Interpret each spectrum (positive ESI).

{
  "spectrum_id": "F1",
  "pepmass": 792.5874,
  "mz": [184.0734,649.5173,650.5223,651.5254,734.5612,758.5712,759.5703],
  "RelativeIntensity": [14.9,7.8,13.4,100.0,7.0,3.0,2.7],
  "assignment": ["C5H15NO4P+","","","","","",""]
}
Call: Likely formula C46H82NO7P ([M+H]+, ion C46H83NO7P+). tR 6.3 min.

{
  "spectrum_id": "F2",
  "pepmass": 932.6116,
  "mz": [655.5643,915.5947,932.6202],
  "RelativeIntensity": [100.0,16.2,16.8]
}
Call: Probably PI 40:5, C49H85O13P, as [M+NH4]+. What was isolated is the M+2 isotope of that ion. tR 6.3 min.

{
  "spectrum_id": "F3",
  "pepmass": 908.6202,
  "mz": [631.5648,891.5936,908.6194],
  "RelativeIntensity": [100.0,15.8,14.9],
  "assignment": ["C41H75O4+","C47H88O13P+ (NH3 lost)","precursor"]
}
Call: Likely formula C47H87O13P ([M+NH4]+, ion C47H91NO13P+). Class: Glycerophospholipids. tR 6.5 min.

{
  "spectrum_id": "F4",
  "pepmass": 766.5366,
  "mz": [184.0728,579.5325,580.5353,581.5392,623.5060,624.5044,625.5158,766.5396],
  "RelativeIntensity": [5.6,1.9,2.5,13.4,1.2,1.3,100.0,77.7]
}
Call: Ion formula C43H77NO8P+; adduct and structure open. tR 6.2 min.

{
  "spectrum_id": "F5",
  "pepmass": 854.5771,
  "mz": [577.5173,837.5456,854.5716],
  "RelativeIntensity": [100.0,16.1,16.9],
  "assignment": ["C37H69O4+","C43H82O13P+ (NH3 lost)","precursor"]
}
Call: Likely formula C43H81O13P ([M+NH4]+, ion C43H85NO13P+). tR 5.8 min.

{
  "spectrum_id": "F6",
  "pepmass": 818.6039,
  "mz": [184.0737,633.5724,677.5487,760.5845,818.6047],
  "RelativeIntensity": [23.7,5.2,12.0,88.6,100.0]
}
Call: Ion formula probably C48H85NO7P+. tR 6.6 min.

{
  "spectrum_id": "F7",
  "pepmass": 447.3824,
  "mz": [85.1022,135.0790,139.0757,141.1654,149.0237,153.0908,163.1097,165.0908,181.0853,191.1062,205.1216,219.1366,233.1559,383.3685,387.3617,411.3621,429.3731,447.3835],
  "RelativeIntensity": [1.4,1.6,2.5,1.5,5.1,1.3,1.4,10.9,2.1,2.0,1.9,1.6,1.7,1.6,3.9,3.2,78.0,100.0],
  "assignment": ["","","","","","","","C10H13O2+","","","","","","","C27H47O+ (C2H4O2 lost)","C29H47O+ (2 H2O lost)","C29H49O2+ (H2O lost)","precursor"]
}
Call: [M+H]+ of C29H50O3; a weak lead is Tocopherylquinone, CC1=C(C)C(=O)C(CCC(C)(O)CCCC(C)CCCC(C)CCCC(C)C)=C(C)C1=O or something close to it. tR 5.4 min.
Chance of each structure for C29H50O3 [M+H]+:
0.54 Tocopherylquinone, CC1=C(C)C(=O)C(CCC(C)(O)CCCC(C)CCCC(C)CCCC(C)C)=C(C)C1=O
0.08 Cc1c(O)c(C)c2c(c1CO)OC(C)(CCCC(C)CCCC(C)CCCC(C)C)CC2
0.07 Cc1c(C)c2c(c(C)c1O)CCC(C)(CCCC(C)CCCC(C)CCCC(C)(C)O)O2
0.03 13-hydroxy-alpha-tocopherol, Cc1c(C)c2c(c(C)c1O)CCC(C)(CCCC(C)CCCC(C)CCCC(C)CO)O2
0.28 none of these

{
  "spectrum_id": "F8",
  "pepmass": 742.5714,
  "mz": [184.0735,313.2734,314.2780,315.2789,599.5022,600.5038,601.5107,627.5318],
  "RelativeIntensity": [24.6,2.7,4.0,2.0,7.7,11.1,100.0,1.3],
  "assignment": ["C5H15NO4P+","","","","C39H67O4+ (C3H14NO3P lost)","","",""]
}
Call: Likely formula C42H80NO7P ([M+H]+, ion C42H81NO7P+). This scan alone may not settle the call. tR 6.3 min.

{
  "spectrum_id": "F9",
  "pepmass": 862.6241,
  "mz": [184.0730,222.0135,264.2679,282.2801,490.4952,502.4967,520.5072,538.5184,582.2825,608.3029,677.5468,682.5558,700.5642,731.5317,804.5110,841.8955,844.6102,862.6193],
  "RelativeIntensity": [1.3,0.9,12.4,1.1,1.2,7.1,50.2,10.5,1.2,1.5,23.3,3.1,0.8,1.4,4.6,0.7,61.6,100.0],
  "assignment": ["","","C18H34N+","","","C34H64NO+","C34H66NO2+","C34H68NO3+","","","","","","","","","C46H86NO12+ (H2O lost)","precursor"]
}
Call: A weak lead: Hex2Cer 34:1;O2, C46H87NO13, [M+H]+. tR 5.9 min.

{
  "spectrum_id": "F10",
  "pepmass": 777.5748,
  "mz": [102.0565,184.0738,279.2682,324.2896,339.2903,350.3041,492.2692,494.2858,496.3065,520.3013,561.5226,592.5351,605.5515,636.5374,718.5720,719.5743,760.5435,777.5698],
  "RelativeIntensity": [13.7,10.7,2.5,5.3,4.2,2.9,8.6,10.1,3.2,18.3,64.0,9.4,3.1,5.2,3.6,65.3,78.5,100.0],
  "assignment": ["","C5H15NO4P+","","C20H38NO2+","","","C23H43NO8P+","C23H45NO8P+","","C25H47NO8P+","","","","","C40H81NO7P+ (CHNO2 lost)","","C41H79NO9P+ (NH3 lost)","precursor"]
}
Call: Ion formula probably C41H82N2O9P+. tR 6.4 min.

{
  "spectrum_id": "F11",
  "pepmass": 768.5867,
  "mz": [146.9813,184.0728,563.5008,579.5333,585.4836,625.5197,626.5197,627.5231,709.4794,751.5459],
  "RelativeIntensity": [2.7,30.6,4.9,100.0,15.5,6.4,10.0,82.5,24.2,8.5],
  "assignment": ["","C5H15NO4P+","C36H67O4+","C37H71O4+ (C7H12NO3P lost)","C38H65O4+ (C6H18NO3P lost)","","","","",""]
}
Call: A weak lead: PC O-36:4, C44H82NO7P, [M+H]+. This scan alone may not settle the call. tR 6.3 min.

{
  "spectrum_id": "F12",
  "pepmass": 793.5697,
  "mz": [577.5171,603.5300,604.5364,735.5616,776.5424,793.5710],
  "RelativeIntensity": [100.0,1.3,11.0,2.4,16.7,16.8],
  "assignment": ["","","","","C41H79NO10P+ (NH3 lost)","precursor"]
}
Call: Ion formula probably C41H82N2O10P+. This ion alone may not settle the call. tR 6.1 min.

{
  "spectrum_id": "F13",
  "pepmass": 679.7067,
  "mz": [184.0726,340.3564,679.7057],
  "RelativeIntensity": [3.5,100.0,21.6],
  "assignment": ["","C22H46NO+","precursor"]
}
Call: Ion formula probably C44H91N2O2+. tR 5.3 min.

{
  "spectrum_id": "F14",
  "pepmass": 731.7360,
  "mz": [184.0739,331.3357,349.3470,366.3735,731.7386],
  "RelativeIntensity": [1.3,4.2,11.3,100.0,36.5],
  "assignment": ["","C24H43+","C24H45O+","C24H48NO+","precursor"]
}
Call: Ion formula probably C48H95N2O2+. tR 5.3 min.

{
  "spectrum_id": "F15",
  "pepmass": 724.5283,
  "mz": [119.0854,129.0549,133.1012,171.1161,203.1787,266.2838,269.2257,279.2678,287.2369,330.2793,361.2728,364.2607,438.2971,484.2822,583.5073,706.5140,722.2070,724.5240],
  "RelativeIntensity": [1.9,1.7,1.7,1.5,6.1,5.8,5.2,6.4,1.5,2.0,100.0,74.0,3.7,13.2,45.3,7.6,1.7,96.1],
  "assignment": ["","","","","C15H23+","C18H36N+","C20H29+","C19H35O+","","","C23H37O3+","","","C25H43NO6P+","C39H67O3+ (C2H8NO4P lost)","C41H73NO6P+ (H2O lost)","","precursor"]
}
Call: A weak lead: PE O-36:5, C41H74NO7P, [M+H]+. tR 6.6 min.

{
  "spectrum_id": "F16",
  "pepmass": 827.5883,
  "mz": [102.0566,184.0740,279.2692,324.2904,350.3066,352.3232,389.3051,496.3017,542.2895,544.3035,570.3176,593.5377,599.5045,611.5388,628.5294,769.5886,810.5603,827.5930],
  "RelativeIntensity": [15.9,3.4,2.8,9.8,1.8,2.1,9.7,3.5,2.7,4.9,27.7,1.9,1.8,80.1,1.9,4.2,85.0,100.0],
  "assignment": ["","C5H15NO4P+","","C20H38NO2+","","","","C23H47NO8P+","","C27H47NO8P+","C29H49NO8P+","","","","","","C45H81NO9P+ (NH3 lost)","precursor"]
}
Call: Ion formula probably C45H84N2O9P+. tR 6.3 min.

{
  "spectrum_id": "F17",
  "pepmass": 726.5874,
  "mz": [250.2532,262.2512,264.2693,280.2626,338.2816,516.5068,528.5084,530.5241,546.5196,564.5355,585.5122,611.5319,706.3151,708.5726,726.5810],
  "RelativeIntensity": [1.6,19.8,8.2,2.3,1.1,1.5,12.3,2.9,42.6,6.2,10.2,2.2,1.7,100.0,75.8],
  "assignment": ["","C18H32N+","C18H34N+","","","","","","","C36H70NO3+ (C6H10O5 lost)","C35H69O6+ (C7H11NO2 lost)","","","C42H78NO7+ (H2O lost)","precursor"]
}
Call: Probably HexCer 36:2;O2, C42H79NO8, as [M+H]+. tR 6.3 min.

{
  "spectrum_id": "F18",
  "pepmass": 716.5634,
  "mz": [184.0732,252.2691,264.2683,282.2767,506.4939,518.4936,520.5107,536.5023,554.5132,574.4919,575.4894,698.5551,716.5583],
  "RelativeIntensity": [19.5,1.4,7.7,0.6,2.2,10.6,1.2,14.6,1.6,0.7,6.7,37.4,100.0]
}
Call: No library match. No confident formula. Losses from the precursor: H2O to 698.5551, C6H12O6 to 536.5023. tR 5.9 min.

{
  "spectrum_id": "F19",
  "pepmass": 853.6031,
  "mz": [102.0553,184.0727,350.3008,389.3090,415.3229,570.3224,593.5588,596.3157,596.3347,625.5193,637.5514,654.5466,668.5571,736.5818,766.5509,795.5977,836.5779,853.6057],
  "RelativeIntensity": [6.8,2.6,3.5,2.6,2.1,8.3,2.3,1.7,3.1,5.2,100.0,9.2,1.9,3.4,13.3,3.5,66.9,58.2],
  "assignment": ["C4H8NO2+","","","","","","","","","","","","","","","","C47H83NO9P+ (NH3 lost)","precursor"]
}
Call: Ion formula probably C47H86N2O9P+. This ion alone may not settle the call. tR 6.4 min.

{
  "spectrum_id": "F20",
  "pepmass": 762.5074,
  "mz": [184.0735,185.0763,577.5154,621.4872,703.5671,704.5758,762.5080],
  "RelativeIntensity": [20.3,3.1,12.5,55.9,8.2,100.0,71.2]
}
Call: Ion formula C43H73NO8P+; adduct and structure open. tR 5.7 min.

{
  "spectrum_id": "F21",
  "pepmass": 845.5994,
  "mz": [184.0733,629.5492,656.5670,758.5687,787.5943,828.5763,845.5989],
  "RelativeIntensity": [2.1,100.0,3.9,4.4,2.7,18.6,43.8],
  "assignment": ["","","","C42H81NO8P+ (C3H5NO2 lost)","","C45H83NO10P+ (NH3 lost)","precursor"]
}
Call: Probably PS 39:3, C45H82NO10P, as [M+NH4]+. tR 6.5 min.

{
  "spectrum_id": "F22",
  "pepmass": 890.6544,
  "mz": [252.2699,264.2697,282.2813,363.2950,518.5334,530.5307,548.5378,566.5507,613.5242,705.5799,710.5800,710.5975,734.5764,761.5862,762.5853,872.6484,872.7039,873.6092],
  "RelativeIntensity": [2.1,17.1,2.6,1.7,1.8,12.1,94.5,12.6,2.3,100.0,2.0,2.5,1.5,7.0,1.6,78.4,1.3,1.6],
  "assignment": ["","C18H34N+","","","","C36H68NO+","C36H70NO2+","C36H72NO3+","","","","","","C46H81O8+ (C2H11NO5 lost)","","C48H90NO12+ (H2O lost)","",""]
}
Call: Ion formula probably C48H92NO13+. tR 6.5 min.

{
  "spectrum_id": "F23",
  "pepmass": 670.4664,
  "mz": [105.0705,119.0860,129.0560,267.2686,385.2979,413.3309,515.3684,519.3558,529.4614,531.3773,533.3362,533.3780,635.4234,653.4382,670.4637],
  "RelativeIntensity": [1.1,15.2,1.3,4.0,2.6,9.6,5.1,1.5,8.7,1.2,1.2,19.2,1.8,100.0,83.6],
  "assignment": ["","C9H11+","","","","","","","C35H61O3+ (C5H3NO4 lost)","","","","","C40H61O7+ (NH3 lost)","precursor"]
}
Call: Likely formula C40H60O7 ([M+NH4]+, ion C40H64NO7+). tR 5.4 min.
Chance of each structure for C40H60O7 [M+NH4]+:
0.30 CCCCCCCCCCCCCCCCCC(=O)OCC(O)C1OC(c2ccc(C)cc2)OC2COC(c3ccc(C)cc3)OC21
0.03 CCCCCCCCCCCCCCCCCC(=O)OCC(O)C1OC(c2ccc(C)c(C)c2)OC2COC(c3ccccc3)OC21 (in silico)
0.03 CCCCCCCCCCCCCCCC(=O)OCC(O)C1OC(c2ccc(CC)cc2)OC2COC(c3ccc(CC)cc3)OC21 (in silico)
0.64 none of these

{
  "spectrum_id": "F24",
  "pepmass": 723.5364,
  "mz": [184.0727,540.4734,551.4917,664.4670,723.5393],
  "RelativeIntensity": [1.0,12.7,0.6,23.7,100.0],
  "assignment": ["","","","C36H68NNaO6P+ (C3H9N lost)","precursor"]
}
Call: Likely formula C39H77N2O6P ([M+Na]+, ion C39H77N2NaO6P+). tR 5.2 min.

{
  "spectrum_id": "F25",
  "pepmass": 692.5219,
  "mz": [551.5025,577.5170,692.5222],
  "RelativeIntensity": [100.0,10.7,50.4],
  "assignment": ["C35H67O4+ (C2H8NO4P lost)","","precursor"]
}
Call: A weak lead: PE 32:0, C37H74NO8P, [M+H]+. tR 6.7 min.

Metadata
Organism: Homo sapiens
Genotype: ACADM knockdown (shACADM6)
Material: cultured cells
Strain: GSC 8-11
Project: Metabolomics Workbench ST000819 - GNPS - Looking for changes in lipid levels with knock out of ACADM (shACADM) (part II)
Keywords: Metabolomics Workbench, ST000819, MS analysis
